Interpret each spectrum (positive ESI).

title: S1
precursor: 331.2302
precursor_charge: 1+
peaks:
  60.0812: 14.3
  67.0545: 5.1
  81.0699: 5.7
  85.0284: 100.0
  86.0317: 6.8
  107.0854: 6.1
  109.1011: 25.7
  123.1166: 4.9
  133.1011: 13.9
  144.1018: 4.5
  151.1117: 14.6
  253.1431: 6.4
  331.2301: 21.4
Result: Probably CAR 10:1;O, C17H31NO5, as [M+H]+. What was isolated is the M+1 isotope of that ion. Retention time: 169 s.

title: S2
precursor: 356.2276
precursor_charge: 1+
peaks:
  60.0812: 10.3
  85.0284: 66.6  # C4H5O2+
  89.0596: 29.9  # C4H9O2+
  95.0490: 11.0  # C6H7O+
  101.0595: 7.0  # C5H9O2+
  114.0662: 19.2
  127.0751: 27.6  # C7H11O2+
  133.0859: 25.1  # C6H13O3+
  135.0805: 8.5  # C9H11O+
  163.0754: 11.0  # C10H11O2+ loss of C5H23NO6
  181.0858: 100.0  # C10H13O3+ loss of C5H21NO5
  195.0472: 7.2
  265.1053: 7.0
  321.1900: 13.6  # C15H29O7+ loss of H2O + NH3
Result: Best ion formula, uncertain: C15H34NO8+. This scan alone may not settle the call. Retention time: 172 s.

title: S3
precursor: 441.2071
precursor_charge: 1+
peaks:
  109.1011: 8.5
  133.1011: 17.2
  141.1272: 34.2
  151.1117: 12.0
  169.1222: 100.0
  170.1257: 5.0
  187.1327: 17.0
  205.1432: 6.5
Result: Small ions: 169.1222 C10H17O2+, 151.1117 C10H15O+, 133.1011 C10H13+, 109.1011 C8H13+. Ranked ion formulas (unconfirmed): C29H29O4+ (score 0.09, explains 91%). Retention time: 174 s.

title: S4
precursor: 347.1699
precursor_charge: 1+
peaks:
  60.0812: 29.2
  81.0699: 18.7  # C6H9+
  85.0284: 100.0  # C4H5O2+
  93.0698: 33.1  # C7H9+
  95.0854: 35.2  # C7H11+
  107.0854: 40.2  # C8H11+
  119.0854: 28.6  # C9H11+
  121.1009: 23.4  # C9H13+
  122.0268: 38.9
  135.1167: 58.3  # C10H15+
  141.0183: 22.6  # C6H5O4+
  153.1273: 43.1  # C10H17O+ loss of C6H10O7
  162.0218: 42.4
  185.1171: 25.9  # C10H17O3+ loss of C6H10O5
Result: Ion C16H27O8+, likely [M+H]+ of C16H26O8; structure open. Retention time: 178 s.

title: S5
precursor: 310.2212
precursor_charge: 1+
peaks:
  59.0495: 75.5  # C3H7O+
  69.0701: 25.4  # C5H9+
  85.0284: 19.3  # C4H5O2+
  103.0752: 14.5  # C5H11O2+
  111.1167: 10.1  # C8H15+ loss of C6H17NO6
  117.0909: 15.9  # C6H13O2+ loss of C8H19NO4
  121.1010: 4.2  # C9H13+ loss of C5H19NO6
  129.1271: 4.4  # C8H17O+ loss of C6H15NO5
  131.0702: 100.0  # C6H11O3+ loss of C8H21NO3
  135.1013: 4.2  # C6H15O3+ loss of C8H17NO3
  175.1329: 6.0  # C9H19O3+ loss of C5H13NO3
  219.1595: 4.8  # C11H23O4+ loss of C3H9NO2
  265.1641: 22.8  # C12H25O6+ loss of C2H7N
  269.0328: 4.5
Result: Ion C14H32NO6+, likely [M+NH4]+ of C14H28O6; structure open. Retention time: 171 s.

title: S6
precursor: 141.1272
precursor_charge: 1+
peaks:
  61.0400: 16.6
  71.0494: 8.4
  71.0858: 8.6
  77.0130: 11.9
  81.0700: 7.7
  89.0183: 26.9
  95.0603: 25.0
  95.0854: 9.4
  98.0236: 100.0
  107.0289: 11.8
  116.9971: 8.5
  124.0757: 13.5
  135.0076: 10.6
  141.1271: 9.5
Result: Ion C9H17O+, likely [M+H]+ of C9H16O; structure open. Much of the strong signal is not assigned to this ion. Retention time: 175 s.

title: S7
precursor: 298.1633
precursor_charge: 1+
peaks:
  60.0812: 14.8  # C3H10N+
  61.0400: 19.4
  85.0284: 100.0  # C4H5O2+
  109.0647: 13.1  # C7H9O+ loss of C8H15NO4
  123.0803: 5.5  # C8H11O+ loss of C7H13NO4
  155.0702: 12.1  # C8H11O3+ loss of C7H13NO2
  175.0867: 9.2
  239.0911: 7.2  # C12H15O5+ loss of C3H9N
  298.1643: 45.5  # C15H24NO5+ (precursor)
Result: Best ion formula, uncertain: C15H24NO5+. Another ion of the same compound would help confirm this. Retention time: 168 s.

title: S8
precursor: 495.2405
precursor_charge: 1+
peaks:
  61.0400: 2.3
  205.1586: 0.9  # C14H21O+
  223.1694: 2.5  # C14H23O2+
  319.1143: 5.1
  437.2355: 22.4
  438.2404: 2.0
  495.2408: 100.0  # C20H40NaO12+ (precursor)
Result: Best ion formula, uncertain: C20H40NaO12+. This scan alone may not settle the call. Retention time: 167 s.

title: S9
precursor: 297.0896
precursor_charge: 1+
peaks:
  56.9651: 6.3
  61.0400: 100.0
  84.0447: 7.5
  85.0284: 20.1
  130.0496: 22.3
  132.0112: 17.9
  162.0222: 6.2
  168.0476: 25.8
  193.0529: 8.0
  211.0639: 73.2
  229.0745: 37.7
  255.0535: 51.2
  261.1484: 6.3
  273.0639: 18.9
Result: Neutral losses: C5H7NO3 to 168.0476. Small ions: 130.0496 C5H8NO3+, 85.0284 C4H5O2+, 84.0447 C4H6NO+. Retention time: 178 s.

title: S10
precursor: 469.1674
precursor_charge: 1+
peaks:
  95.0853: 9.2  # C7H11+
  114.0663: 8.0
  139.0754: 10.0  # C8H11O2+
  151.1481: 8.3  # C11H19+
  157.0856: 7.2  # C8H13O3+
  169.1588: 7.2  # C11H21O+
  223.1689: 7.3  # C14H23O2+
  231.1354: 17.1  # C13H20NaO2+
  256.1635: 9.2
  275.1243: 99.8  # C14H20NaO4+ loss of C6H10O7
  275.1475: 7.5
  293.1357: 100.0  # C14H22NaO5+ loss of C6H8O6
  293.1719: 25.5  # C15H26NaO4+ loss of C5H4O7
  469.1629: 13.7  # C20H30NaO11+ (precursor)
Result: Best ion formula, uncertain: C20H30NaO11+. Retention time: 179 s.

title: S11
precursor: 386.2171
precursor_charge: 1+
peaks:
  60.0812: 15.4  # C3H10N+
  81.0336: 11.2  # C5H5O+
  85.0284: 38.1  # C4H5O2+
  119.0855: 38.0  # C9H11+
  133.1010: 10.2  # C10H13+
  137.0960: 15.6  # C9H13O+
  147.0803: 35.4  # C10H11O+
  165.0910: 15.4  # C10H13O2+
  189.0907: 10.8  # C12H13O2+ loss of C7H19NO5
  201.1636: 13.3  # C15H21+ loss of C4H11NO7
  209.1141: 14.2
  211.1322: 10.5  # C12H19O3+ loss of C7H13NO4
  288.2315: 23.8
  386.2176: 100.0  # C19H32NO7+ (precursor)
Result: Ion C19H32NO7+, likely [M+H]+ of C19H31NO7; structure open. Retention time: 173 s.

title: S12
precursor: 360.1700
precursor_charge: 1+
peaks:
  57.0339: 6.6  # C3H5O+
  70.0654: 7.5  # C4H8N+
  85.0284: 12.7  # C4H5O2+
  86.0964: 5.1  # C5H12N+
  113.0232: 6.6
  121.1011: 9.3  # C9H13+
  131.0338: 5.4
  131.0854: 25.0  # C10H11+
  141.0181: 63.8
  149.0960: 100.0  # C10H13O+
  150.0994: 4.9
  159.0287: 13.2
  167.1067: 5.0  # C10H15O2+ loss of C12H7N3
  201.1233: 8.5
Result: Best ion formula, uncertain: C22H22N3O2+. Retention time: 169 s.
Candidates for C22H21N3O2 [M+H]+, with the chance of each: CCc1ccc(OC(C)c2nc(-c3ccc(-n4cccc4)cc3)no2)cc1, p=0.31; something else, p=0.69

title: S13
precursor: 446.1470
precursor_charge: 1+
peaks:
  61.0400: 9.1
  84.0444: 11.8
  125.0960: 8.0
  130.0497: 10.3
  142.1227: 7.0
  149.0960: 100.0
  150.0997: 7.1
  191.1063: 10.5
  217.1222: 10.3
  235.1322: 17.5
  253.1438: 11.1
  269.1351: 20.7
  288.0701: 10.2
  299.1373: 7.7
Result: Ranked ion formulas (unconfirmed): C21H25N3O6P+ (score 0.63, explains 93%); C22H25ClN3O5+ (score 0.09, explains 93%). The first would be C21H24N3O6P as [M+H]+. Under C21H25N3O6P+: fragment formulas: 299.1373 C17H19N2O3+, 235.1322 C14H19O3+, 217.1222 C14H17O2+, 191.1063 C12H15O2+, 149.0960 C10H13O+, 142.1227 C8H16NO+, 130.0497 C5H8NO3+, 125.0960 C8H13O+, 84.0444 C4H6NO+. Retention time: 178 s.

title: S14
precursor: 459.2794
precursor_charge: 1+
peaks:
  61.0400: 48.6
  73.0286: 11.7  # C3H5O2+
  89.0596: 39.2  # C4H9O2+
  99.0440: 100.0  # C5H7O2+
  117.0544: 14.1  # C5H9O3+
  133.0858: 18.1  # C6H13O3+
  151.0753: 4.3  # C9H11O2+
  161.0807: 5.9  # C7H13O4+
  205.0861: 6.9  # C12H13O3+
  231.1016: 7.9  # C14H15O3+
  241.0742: 7.7
  249.1115: 10.7  # C14H17O4+
  259.0844: 4.1
Result: [M+H]+ of C20H42O11; best candidate, uncertain: decaethylene glycol, OCCOCCOCCOCCOCCOCCOCCOCCOCCOCCO. Class: Organooxygen compounds. Retention time: 166 s.
Candidates for C20H42O11 [M+H]+, with the chance of each: decaethylene glycol, OCCOCCOCCOCCOCCOCCOCCOCCOCCOCCO, p=0.69; something else, p=0.31

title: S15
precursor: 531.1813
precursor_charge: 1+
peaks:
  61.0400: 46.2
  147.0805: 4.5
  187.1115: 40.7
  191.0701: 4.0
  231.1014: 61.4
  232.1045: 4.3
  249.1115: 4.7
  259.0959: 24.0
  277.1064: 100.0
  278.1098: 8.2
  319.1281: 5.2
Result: Ranked ion formulas (unconfirmed): C22H31N2O13+ (score 0.49, explains 97%). Retention time: 170 s.

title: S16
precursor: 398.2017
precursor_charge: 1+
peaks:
  61.0400: 37.7
  97.1011: 7.0  # C7H13+
  100.0754: 6.3
  109.1010: 8.7  # C8H13+
  114.0661: 8.0
  125.0959: 13.5  # C8H13O+
  133.1011: 15.7  # C10H13+
  141.1272: 30.6  # C9H17O+
  151.1119: 9.9  # C10H15O+
  169.1222: 85.7  # C10H17O2+
  187.1326: 16.2  # C10H19O3+
  213.1234: 8.2
  221.0780: 9.5
  223.0941: 100.0
Result: Ion C16H32NO10+, likely [M+NH4]+ of C16H28O10; structure open. Retention time: 176 s.

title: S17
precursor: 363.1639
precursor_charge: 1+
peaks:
  71.0493: 4.2  # C4H7O+
  81.0699: 8.2  # C6H9+
  99.0803: 4.2  # C6H11O+
  107.0854: 6.0  # C8H11+
  109.1011: 16.1  # C8H13+
  123.1167: 10.7  # C9H15+
  133.1010: 21.4  # C10H13+
  141.1272: 81.7  # C9H17O+
  151.1116: 18.6  # C10H15O+
  169.1222: 100.0  # C10H17O2+ loss of C6H10O7
  170.1257: 5.0
  187.1327: 4.6  # C10H19O3+ loss of C6H8O6
Result: Ion C16H27O9+, likely [M+H]+ of C16H26O9; structure open. Retention time: 174 s.

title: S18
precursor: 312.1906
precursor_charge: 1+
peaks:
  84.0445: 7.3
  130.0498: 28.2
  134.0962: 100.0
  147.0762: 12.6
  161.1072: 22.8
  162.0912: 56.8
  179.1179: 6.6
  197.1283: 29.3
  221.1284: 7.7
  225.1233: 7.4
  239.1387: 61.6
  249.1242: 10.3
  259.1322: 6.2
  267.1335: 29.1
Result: Neutral losses: C2H7N to 267.1335. Small ions: 161.1072 C10H13N2+, 147.0762 C5H11N2O3+, 134.0962 C9H12N+, 130.0498 C5H8NO3+, 84.0445 C4H6NO+. Ranked ion formulas (unconfirmed): C15H26N3O4+ (score 0.44, explains 97%). Retention time: 179 s.

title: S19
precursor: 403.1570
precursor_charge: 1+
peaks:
  114.0661: 8.5
  131.0855: 13.2  # C10H11+
  145.1010: 19.5  # C11H13+
  149.0960: 24.0  # C10H13O+
  167.0703: 10.3  # C9H11O3+
  173.0960: 43.0  # C12H13O+
  174.0993: 8.6
  191.1064: 32.3  # C12H15O2+
  191.1431: 9.2  # C13H19O+
  192.1098: 8.3
  209.1535: 10.9  # C13H21O2+ loss of C3H7NaO8
  227.1254: 100.0  # C10H20NaO4+ loss of C6H8O6
  228.0146: 8.4
  403.1535: 11.8  # C16H28NaO10+ (precursor)
Result: Best ion formula, uncertain: C16H28NaO10+. Retention time: 176 s.

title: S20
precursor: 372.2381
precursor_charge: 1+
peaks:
  60.0811: 13.4  # C3H10N+
  81.0700: 6.2  # C6H9+
  85.0284: 12.3  # C4H5O2+
  85.0648: 11.6  # C5H9O+
  91.0541: 6.2  # C7H7+
  93.0698: 13.0  # C7H9+
  105.0698: 7.9  # C8H9+
  107.0855: 6.0  # C8H11+
  133.1010: 76.5  # C10H13+
  144.1017: 6.9  # C7H14NO2+
  151.1116: 19.9  # C10H15O+
  169.1222: 22.9  # C10H17O2+
  193.1223: 9.6  # C12H17O2+ loss of C7H17NO4
  372.2380: 100.0  # C19H34NO6+ (precursor)
Result: Ion C19H34NO6+, likely [M+H]+ of C19H33NO6; structure open. This scan alone may not settle the call. Retention time: 176 s.

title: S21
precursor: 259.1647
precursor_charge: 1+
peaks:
  61.0400: 9.9
  83.0604: 14.6  # C4H7N2+ loss of C8H16O4
  84.0444: 22.9  # C4H6NO+ loss of C8H17NO3
  86.0965: 4.4  # C5H12N+ loss of C7H11NO4
  95.0854: 26.4  # C7H11+ loss of C5H12N2O4
  101.0709: 8.1  # C4H9N2O+ loss of C8H14O3
  129.0657: 40.1  # C5H9N2O2+ loss of C7H14O2
  130.0498: 100.0  # C5H8NO3+ loss of C7H15NO
  130.1226: 12.4  # C7H16NO+ loss of C5H7NO3
  147.0763: 38.6  # C5H11N2O3+ loss of C7H12O
Result: [M+H]+ of C12H22N2O4; a weak lead is 4-methylhexanoylglutamine, CCC(C)CCC(=O)NC(CCC(N)=O)C(=O)O or something close to it. Class: Carboxylic acids and derivatives. Retention time: 175 s.
Candidates for C12H22N2O4 [M+H]+, with the chance of each: Gln-C7:0, CCCCCCC(=O)NC(CCC(N)=O)C(=O)O, p=0.30; 4-methylhexanoylglutamine, CCC(C)CCC(=O)NC(CCC(N)=O)C(=O)O, p=0.14; CC(C)CCCC(=O)NC(CCC(N)=O)C(=O)O (in silico), p=0.04; something else, p=0.52

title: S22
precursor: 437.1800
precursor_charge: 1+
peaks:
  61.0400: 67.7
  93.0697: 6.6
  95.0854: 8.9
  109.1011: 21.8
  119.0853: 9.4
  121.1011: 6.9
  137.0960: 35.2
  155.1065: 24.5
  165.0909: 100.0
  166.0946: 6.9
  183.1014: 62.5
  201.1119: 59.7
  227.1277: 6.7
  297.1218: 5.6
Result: Small ions: 155.1065 C9H15O2+, 137.0960 C9H13O+, 121.1011 C9H13+, 119.0853 C9H11+, 109.1011 C8H13+, 95.0854 C7H11+, 93.0697 C7H9+. Retention time: 177 s.

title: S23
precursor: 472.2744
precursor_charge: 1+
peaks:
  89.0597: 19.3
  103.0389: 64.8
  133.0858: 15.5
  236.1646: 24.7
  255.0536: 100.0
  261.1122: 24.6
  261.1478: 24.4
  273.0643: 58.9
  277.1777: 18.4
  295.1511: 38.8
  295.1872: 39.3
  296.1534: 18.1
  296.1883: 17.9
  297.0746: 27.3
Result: Composition C20H42NO11+; not identified further. This scan alone may not settle the call. Retention time: 173 s.

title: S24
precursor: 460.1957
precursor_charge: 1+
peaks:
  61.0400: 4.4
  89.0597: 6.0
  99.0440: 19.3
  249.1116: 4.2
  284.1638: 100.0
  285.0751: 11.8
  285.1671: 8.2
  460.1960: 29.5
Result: Neutral losses: C6H8O6 to 284.1638. Small ions: 99.0440 C5H7O2+, 89.0597 C4H9O2+. Retention time: 169 s.

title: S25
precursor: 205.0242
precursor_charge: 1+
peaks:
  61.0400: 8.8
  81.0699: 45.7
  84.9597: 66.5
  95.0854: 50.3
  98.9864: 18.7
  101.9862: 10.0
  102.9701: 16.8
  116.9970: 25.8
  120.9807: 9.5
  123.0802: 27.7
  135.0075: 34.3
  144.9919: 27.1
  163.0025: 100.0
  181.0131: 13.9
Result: Reads as calcium adduct ion (CaC3H9N4O4+). Retention time: 168 s.

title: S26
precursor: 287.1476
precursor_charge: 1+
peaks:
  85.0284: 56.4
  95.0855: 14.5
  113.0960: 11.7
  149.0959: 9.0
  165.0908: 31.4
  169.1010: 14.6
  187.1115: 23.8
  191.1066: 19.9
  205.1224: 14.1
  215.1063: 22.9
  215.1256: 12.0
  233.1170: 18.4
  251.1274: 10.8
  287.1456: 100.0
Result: Neutral losses: 2 H2O to 251.1274, 3 H2O to 233.1170. Small ions: 169.1010 C13H13+, 113.0960 C7H13O+, 95.0855 C7H11+, 85.0284 C4H5O2+. Retention time: 166 s.

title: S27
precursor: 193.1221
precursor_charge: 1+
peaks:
  61.0400: 14.6
  91.0542: 19.8  # C7H7+ loss of C5H10O2
  93.0698: 21.3  # C7H9+ loss of C5H8O2
  105.0697: 33.5  # C8H9+ loss of C4H8O2
  107.0854: 15.3  # C8H11+ loss of C4H6O2
  117.0697: 26.3  # C9H9+ loss of C3H8O2
  119.0854: 20.8  # C9H11+ loss of C3H6O2
  133.1010: 100.0  # C10H13+ loss of C2H4O2
  135.0440: 20.5  # C8H7O2+ loss of C4H10
  135.0803: 23.2  # C9H11O+ loss of C3H6O
  135.1167: 14.7  # C10H15+ loss of C2H2O2
  147.1167: 40.7  # C11H15+ loss of CH2O2
  175.1115: 48.3  # C12H15O+ loss of H2O
  193.1218: 37.7  # C12H17O2+ (precursor)
Result: [M+H-H2O]+ of C12H18O3; probably Jasmonic acid, CCC=CCC1C(=O)CCC1CC(=O)O or a near isomer. Retention time: 166 s.
Candidates for C12H18O3 [M+H-H2O]+, with the chance of each: Jasmonic acid, CCC=CCC1C(=O)CCC1CC(=O)O, p=0.44; something else, p=0.56

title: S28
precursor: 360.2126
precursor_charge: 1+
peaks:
  70.0653: 21.9  # C4H8N+
  86.0964: 64.9  # C5H12N+
  107.0854: 33.8  # C8H11+
  120.0808: 8.2  # C8H10N+
  121.1011: 14.9  # C9H13+
  131.0855: 7.2  # C10H11+
  149.0961: 25.4  # C10H13O+
  155.1180: 7.1  # C8H15N2O+
  167.1065: 37.6  # C10H15O2+ loss of C6H15N3O4
  185.1172: 7.2  # C10H17O3+ loss of C6H13N3O3
  201.1232: 100.0  # C9H17N2O3+ loss of C7H13NO3
  213.1234: 12.7  # C10H17N2O3+ loss of C6H13NO3
  217.1360: 6.9
  229.1180: 14.9  # C10H17N2O4+ loss of C6H13NO2
Result: [M+H]+ of C16H29N3O6; a weak lead is Asp-Ile-Ile, CCC(C)C(NC(=O)C(NC(=O)C(N)CC(=O)O)C(C)CC)C(=O)O or something close to it. Retention time: 167 s.

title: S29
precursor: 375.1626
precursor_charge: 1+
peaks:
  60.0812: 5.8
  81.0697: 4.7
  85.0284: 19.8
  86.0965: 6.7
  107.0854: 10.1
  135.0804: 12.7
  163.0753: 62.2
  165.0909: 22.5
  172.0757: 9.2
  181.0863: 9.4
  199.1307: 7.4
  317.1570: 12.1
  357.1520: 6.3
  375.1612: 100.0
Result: Neutral losses: H2O to 357.1520, C6H8O6 to 199.1307. Small ions: 135.0804 C9H11O+, 107.0854 C8H11+, 86.0965 C5H12N+, 85.0284 C4H5O2+, 81.0697 C6H9+, 60.0812 C3H10N+. Retention time: 174 s.

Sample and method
Species: Homo sapiens
Instrument: Q Exactive
Preparation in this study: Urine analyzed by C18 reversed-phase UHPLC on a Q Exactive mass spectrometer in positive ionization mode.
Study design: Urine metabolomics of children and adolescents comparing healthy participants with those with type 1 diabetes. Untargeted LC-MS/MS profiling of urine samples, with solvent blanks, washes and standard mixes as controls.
Sample metadata: material: urine; method: C18 RP-UHPLC positive mode, Q Exactive; clinical group: type 1 diabetes
Dataset: SEED Grants - - Urine
Tags: GNPS, Urine, SEED Grants, Metabolomics
